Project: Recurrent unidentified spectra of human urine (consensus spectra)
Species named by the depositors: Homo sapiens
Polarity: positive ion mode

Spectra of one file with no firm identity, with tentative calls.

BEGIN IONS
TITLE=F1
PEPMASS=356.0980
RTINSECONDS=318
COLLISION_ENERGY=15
162.0549 4 C9H8NO2+
180.0656 100 C9H10NO3+
356.0972 93 precursor
END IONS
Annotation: Ion C15H18NO9+, likely [M+H]+ of C15H17NO9; structure open. Likely class: Organooxygen compounds. Estimated probability 0.71.

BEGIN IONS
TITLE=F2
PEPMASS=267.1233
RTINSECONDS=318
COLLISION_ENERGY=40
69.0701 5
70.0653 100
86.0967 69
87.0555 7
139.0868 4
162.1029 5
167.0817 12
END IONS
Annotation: Fragments with one fitting formula: 87.0555 C3H7N2O+, 86.0967 C5H12N+, 70.0653 C4H8N+, 69.0701 C5H9+.

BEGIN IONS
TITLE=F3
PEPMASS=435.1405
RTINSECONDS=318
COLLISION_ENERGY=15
229.0726 6
259.1081 100 C14H15N2O3+
435.1419 7 precursor
END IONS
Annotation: Best ion formula, uncertain: C20H23N2O9+. Estimated probability 0.66.

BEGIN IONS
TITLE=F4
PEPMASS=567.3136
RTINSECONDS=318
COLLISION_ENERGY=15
54.9490 2
59.0302 2
80.0842 2
107.0494 2 C7H7O+
124.9393 2
195.0127 2
232.2803 2
241.1539 2
249.2599 2
281.7765 2
310.1758 42 C15H24N3O4+
352.8723 2
355.1965 3
367.2155 2
377.8814 2
397.3062 2 C22H41N2O4+
421.1064 2
436.9182 2
456.9779 2
523.5550 2
531.1032 2
567.3132 100 precursor
END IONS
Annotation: Ion C26H43N6O8+, likely [M+H]+ of C26H42N6O8; structure open. Likely class: Polypeptides. A better scan would help confirm this. Estimated probability 0.93.
Chance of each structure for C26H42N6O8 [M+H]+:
- NCCCCC(NC(=O)C(N)CCC(=O)O)C(=O)N1CCCC1C(=O)N1CCCC1C(=O)N1CCCC1C(=O)O (in silico) (0.10)
- none of these (0.90)

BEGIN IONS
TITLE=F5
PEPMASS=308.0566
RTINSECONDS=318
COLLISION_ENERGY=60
55.0542 10 C4H7+
56.0495 9 C3H6N+
56.9648 18
68.0495 11 C4H6N+
70.0651 18 C4H8N+
72.9370 10
79.0543 12 C6H7+
81.0699 8 C6H9+
84.0808 14 C5H10N+
89.9637 14 CNO2S+
90.9475 10
91.0541 14 C7H7+
93.0700 10 C7H9+
94.0652 8 C6H8N+
95.0490 14 C6H7O+
105.0699 14 C8H9+
107.0493 100 C7H7O+
109.0760 10
114.0659 10
141.9818 11
178.9792 20
217.9896 10
END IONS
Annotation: Ion C12H15NNaO5S+, likely [M+Na]+ of C12H15NO5S; structure open. Likely class: Carboxylic acids and derivatives. A better scan would help confirm this. Estimated probability 0.92.

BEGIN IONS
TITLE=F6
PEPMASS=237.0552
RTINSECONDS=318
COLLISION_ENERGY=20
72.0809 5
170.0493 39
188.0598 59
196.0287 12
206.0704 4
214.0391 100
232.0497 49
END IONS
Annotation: Likely metal adduct ion. Estimated probability 0.58.

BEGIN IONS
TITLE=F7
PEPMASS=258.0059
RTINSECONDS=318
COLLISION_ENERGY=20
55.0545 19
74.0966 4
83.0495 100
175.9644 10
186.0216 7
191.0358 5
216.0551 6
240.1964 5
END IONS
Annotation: Fragments with one fitting formula: 83.0495 C5H7O+, 55.0545 C4H7+.

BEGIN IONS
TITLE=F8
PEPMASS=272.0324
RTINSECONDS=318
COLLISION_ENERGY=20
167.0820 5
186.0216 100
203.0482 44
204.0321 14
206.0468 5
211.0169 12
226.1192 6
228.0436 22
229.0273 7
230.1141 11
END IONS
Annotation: Losses from the precursor: CO2 to 228.0436.
